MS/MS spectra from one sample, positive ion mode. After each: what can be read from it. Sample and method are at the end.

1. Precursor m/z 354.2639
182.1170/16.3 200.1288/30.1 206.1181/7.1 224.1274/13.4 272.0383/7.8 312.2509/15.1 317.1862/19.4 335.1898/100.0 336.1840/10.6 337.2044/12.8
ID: Ion formula probably C20H36NO4+. Some main peaks are unassigned, so the spectrum may be mixed. Retention time: 397 s.

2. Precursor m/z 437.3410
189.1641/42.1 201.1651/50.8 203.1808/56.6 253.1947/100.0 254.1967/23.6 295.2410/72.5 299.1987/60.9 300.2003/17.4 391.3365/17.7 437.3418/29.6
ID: The ion is C30H45O2+. A better scan would help confirm this. (p = 0.97). Retention time: 399 s.
Assigned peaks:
189.1641: C14H21+
253.1947: C19H25+ loss of C11H20O2
295.2410: C22H31+ loss of C8H14O2
391.3365: C29H43+ loss of CH2O2
437.3418: precursor

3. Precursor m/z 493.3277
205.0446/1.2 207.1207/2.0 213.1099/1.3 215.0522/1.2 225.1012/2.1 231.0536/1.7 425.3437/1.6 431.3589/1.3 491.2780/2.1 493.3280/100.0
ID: Ion formula probably C30H46NaO4+. A better scan would help confirm this. Retention time: 401 s.

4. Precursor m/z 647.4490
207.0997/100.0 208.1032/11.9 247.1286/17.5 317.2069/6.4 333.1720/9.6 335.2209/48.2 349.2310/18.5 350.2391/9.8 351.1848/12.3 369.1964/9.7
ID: The ion is C36H64NaO8+. A better scan would help confirm this. (p = 0.91). Retention time: 404 s.
Assigned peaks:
207.0997: C10H16NaO3+
317.2069: C18H30NaO3+
335.2209: C20H31O4+

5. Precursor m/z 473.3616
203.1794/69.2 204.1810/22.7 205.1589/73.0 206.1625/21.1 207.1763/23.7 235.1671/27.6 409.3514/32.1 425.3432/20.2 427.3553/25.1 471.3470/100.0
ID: The ion is C30H49O4+. A better scan would help confirm this. Retention time: 407 s.

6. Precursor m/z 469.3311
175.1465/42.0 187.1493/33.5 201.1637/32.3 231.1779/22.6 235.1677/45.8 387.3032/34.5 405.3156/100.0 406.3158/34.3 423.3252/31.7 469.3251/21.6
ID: The ion is C30H45O4+. Retention time: 410 s.

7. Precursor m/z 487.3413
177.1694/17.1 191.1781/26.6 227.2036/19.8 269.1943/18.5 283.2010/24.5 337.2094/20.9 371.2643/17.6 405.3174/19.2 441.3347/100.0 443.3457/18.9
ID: The ion is C30H47O5+. Some main peaks are unassigned, so the spectrum may be mixed. Retention time: 410 s.

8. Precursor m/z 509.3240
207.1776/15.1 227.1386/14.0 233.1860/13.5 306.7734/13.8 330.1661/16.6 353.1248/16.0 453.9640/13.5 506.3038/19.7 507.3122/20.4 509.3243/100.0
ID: The ion is C30H46NaO5+. This ion alone may not settle the call. Some main peaks are unassigned, so the spectrum may be mixed. Retention time: 412 s.

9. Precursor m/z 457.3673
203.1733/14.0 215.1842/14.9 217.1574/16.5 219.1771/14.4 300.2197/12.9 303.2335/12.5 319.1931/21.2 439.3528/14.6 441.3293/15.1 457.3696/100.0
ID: The ion is C30H49O3+. Retention time: 414 s.

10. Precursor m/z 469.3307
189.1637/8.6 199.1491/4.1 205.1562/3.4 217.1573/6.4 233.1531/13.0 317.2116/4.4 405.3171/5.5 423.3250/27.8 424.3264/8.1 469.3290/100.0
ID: The ion is C30H45O4+. A better scan would help confirm this. (p = 0.97). Retention time: 421 s.
Assigned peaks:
189.1637: C14H21+
233.1531: C15H21O2+
317.2116: C20H29O3+ loss of C10H16O
423.3250: C29H43O2+ loss of CH2O2
469.3290: precursor
Candidates, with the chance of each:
3-oxoglycyrrhetinic acid, CC1(C(=O)O)CCC2(C)CCC3(C)C(=CC(=O)C4C5(C)CCC(=O)C(C)(C)C5CCC43C)C2C1 as [M+H]+: 0.21
Quillaic acid, CC1(C)CCC2(C(=O)O)C(O)CC3(C)C(=CCC4C5(C)CCC(O)C(C)(C=O)C5CCC43C)C2C1 as [M+H-H2O]+: 0.05
something else: 0.74

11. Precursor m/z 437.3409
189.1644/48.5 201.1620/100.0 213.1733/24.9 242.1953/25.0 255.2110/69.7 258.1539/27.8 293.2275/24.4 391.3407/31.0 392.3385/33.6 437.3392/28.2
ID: Ion formula probably C30H45O2+. Some main peaks are unassigned, so the spectrum may be mixed. Retention time: 430 s.

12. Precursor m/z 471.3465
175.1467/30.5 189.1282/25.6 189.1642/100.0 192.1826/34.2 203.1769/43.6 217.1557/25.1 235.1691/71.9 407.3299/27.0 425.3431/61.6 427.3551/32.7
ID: The ion is C30H47O4+. Retention time: 437 s.

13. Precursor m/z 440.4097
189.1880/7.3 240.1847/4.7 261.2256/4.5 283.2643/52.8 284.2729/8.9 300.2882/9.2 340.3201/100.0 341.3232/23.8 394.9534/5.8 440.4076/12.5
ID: Ion formula probably C27H54NO3+. A better scan would help confirm this. (p = 0.88). Retention time: 443 s.
Assigned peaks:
300.2882: C18H38NO2+ loss of C9H16O
340.3201: C21H42NO2+ loss of C6H12O

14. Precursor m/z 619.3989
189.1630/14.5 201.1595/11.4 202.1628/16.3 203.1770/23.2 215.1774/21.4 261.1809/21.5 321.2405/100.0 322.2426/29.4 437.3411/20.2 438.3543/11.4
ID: Ion formula probably C39H55O6+. A better scan would help confirm this. Retention time: 450 s.

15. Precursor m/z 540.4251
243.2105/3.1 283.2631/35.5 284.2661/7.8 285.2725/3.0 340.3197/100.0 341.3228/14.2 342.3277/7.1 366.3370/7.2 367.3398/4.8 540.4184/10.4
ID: Ion C31H58NO6+, likely [M+H]+ of C31H57NO6; structure open. Likely class: Fatty Acyls. (p = 0.77). Retention time: 453 s.
Assigned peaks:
283.2631: C18H35O2+
340.3197: C21H42NO2+
366.3370: C23H44NO2+ loss of C8H14O4
Candidates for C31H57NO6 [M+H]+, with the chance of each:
CCCCCCCCCCCCCCCC(=O)OCCN1C(C)(C)CC(OC(=O)CCC(=O)O)CC1(C)C (in silico): 0.23
something else: 0.77

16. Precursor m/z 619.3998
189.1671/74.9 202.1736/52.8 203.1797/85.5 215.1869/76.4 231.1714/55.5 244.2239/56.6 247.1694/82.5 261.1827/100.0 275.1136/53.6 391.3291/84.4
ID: Ion formula probably C39H55O6+. A better scan would help confirm this. Some main peaks are unassigned, so the spectrum may be mixed. Retention time: 455 s.

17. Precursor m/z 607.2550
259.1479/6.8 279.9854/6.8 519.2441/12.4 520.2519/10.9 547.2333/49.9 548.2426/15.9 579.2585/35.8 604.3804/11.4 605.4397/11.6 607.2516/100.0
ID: Ion formula probably C35H35N4O6+. (p = 0.57). Retention time: 461 s.
Assigned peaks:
259.1479: C20H19+
547.2333: C33H31N4O4+ loss of C2H4O2
579.2585: C34H35N4O5+ loss of CO
607.2516: precursor

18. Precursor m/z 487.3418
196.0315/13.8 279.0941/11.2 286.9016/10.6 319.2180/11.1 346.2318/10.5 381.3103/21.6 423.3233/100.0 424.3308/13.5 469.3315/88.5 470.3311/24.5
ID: Ion C30H47O5+, likely [M+H]+ of C30H46O5; structure open. (p = 0.83). Retention time: 467 s.
Assigned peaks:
423.3233: C29H43O2+ loss of CH2O2 + H2O
469.3315: C30H45O4+ loss of H2O

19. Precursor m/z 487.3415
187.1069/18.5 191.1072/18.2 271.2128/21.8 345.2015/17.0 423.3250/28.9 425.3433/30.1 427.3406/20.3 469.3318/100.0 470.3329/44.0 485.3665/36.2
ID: Ion C30H47O5+, likely [M+H]+ of C30H46O5; structure open. Retention time: 468 s.

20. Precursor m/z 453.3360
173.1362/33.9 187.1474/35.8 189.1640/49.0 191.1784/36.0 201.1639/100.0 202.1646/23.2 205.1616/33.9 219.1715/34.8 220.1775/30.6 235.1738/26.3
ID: The ion is C30H45O3+. Some main peaks are unassigned, so the spectrum may be mixed. Retention time: 476 s.

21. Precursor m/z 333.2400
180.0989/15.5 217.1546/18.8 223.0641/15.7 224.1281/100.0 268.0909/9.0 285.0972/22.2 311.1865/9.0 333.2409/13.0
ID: Ion formula probably C19H34NaO3+. This ion alone may not settle the call. Some main peaks are unassigned, so the spectrum may be mixed. Retention time: 482 s.

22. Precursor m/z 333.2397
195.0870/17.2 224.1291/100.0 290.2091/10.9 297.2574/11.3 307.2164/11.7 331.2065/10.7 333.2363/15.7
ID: Ion formula probably C19H34NaO3+. This ion alone may not settle the call. Some main peaks are unassigned, so the spectrum may be mixed. Retention time: 484 s.

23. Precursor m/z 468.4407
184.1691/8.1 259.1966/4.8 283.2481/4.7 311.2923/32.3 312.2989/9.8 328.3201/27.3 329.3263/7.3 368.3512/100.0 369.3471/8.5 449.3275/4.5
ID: The ion is C29H58NO3+. A better scan would help confirm this. (p = 0.96). Retention time: 486 s.
Assigned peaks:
184.1691: C11H22NO+
328.3201: C20H42NO2+ loss of C9H16O
368.3512: C23H46NO2+ loss of C6H12O

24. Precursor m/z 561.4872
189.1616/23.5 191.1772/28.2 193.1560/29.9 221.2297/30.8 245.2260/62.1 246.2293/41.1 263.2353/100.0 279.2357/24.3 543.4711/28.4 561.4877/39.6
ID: The ion is C36H65O4+. Some main peaks are unassigned, so the spectrum may be mixed. Retention time: 489 s.

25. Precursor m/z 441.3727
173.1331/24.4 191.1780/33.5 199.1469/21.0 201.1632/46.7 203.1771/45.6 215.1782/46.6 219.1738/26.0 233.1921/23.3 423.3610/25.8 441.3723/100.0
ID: The ion is C30H49O2+. A better scan would help confirm this. Retention time: 491 s.

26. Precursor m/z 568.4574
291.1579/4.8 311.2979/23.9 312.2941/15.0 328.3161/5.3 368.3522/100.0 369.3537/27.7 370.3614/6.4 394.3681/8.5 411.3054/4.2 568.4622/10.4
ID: Ion formula probably C33H62NO6+. A better scan would help confirm this. (p = 0.78). Retention time: 491 s.
Assigned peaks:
291.1579: C17H23O4+
368.3522: C23H46NO2+
394.3681: C25H48NO2+ loss of C8H14O4

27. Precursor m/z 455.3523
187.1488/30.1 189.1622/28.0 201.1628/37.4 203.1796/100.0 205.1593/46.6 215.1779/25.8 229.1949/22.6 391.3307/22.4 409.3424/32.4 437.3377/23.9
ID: The ion is C30H47O3+. Retention time: 493 s.

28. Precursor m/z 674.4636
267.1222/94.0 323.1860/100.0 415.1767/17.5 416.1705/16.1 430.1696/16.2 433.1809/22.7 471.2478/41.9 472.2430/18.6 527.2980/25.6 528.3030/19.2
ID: Ion formula probably C39H64NO8+. A better scan would help confirm this. Retention time: 494 s.

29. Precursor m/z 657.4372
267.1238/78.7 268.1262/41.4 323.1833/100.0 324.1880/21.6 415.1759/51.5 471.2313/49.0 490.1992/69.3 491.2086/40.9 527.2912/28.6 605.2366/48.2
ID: Ion formula probably C39H61O8+. A better scan would help confirm this. Retention time: 494 s.

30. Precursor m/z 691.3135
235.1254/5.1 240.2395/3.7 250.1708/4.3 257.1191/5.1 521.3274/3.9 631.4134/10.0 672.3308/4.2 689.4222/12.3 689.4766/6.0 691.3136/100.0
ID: Ion formula probably C34H54NaO9P2+. This ion alone may not settle the call. Retention time: 497 s.

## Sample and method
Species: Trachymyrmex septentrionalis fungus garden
Instrument: maXis
Study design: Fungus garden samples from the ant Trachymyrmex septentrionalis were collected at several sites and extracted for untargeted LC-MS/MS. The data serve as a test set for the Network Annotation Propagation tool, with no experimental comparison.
Material: fungus garden
Extract: dichloromethane/methanol
Method: C18 reversed phase, ESI, maXis Q-TOF
Data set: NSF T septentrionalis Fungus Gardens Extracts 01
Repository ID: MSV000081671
